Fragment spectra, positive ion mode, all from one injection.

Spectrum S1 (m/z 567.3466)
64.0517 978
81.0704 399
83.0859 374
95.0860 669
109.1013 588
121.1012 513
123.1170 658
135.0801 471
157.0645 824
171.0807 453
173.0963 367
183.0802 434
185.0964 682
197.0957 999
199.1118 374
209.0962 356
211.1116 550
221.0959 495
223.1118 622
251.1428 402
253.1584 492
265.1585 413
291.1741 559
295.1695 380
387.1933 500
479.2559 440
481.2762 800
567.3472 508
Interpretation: Fragments with one fitting formula: 157.0645 C11H9O+, 109.1013 C8H13+, 95.0860 C7H11+, 83.0859 C6H11+, 81.0704 C6H9+. No confident formula. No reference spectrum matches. RT 361 s.

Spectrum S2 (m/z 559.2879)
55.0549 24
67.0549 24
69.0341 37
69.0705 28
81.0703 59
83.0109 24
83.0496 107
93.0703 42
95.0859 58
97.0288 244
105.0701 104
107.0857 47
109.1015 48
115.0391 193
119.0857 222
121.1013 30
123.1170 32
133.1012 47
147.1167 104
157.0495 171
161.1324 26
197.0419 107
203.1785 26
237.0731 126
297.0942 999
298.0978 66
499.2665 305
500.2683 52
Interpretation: Fragments with one fitting formula: 157.0495 C7H9O4+, 119.0857 C9H11+, 115.0391 C5H7O3+, 105.0701 C8H9+, 97.0288 C5H5O2+, 95.0859 C7H11+, 83.0496 C5H7O+, 81.0703 C6H9+. No confident formula. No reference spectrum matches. RT 362 s.

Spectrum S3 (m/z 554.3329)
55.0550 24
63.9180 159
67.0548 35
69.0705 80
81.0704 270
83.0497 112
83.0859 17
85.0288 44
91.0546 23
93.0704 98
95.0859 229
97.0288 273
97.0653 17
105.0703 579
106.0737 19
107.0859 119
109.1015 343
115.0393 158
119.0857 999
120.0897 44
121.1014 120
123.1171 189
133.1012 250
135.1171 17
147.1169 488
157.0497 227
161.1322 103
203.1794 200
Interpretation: Fragments with one fitting formula: 161.1322 C12H17+, 157.0497 C7H9O4+, 119.0857 C9H11+, 115.0393 C5H7O3+, 109.1015 C8H13+, 107.0859 C8H11+, 105.0703 C8H9+, 97.0288 C5H5O2+, 95.0859 C7H11+, 93.0704 C7H9+, 83.0497 C5H7O+, 81.0704 C6H9+. No confident formula. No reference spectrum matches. RT 362 s.

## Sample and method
Organism or sample type: Euphorbiaceae
Mass spectrometer: Q-Exactive Plus
Preparation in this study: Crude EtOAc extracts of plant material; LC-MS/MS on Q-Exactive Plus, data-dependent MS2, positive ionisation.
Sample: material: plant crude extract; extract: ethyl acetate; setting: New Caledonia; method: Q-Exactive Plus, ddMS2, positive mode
Project: New Caledonian Euphorbiaceae part2
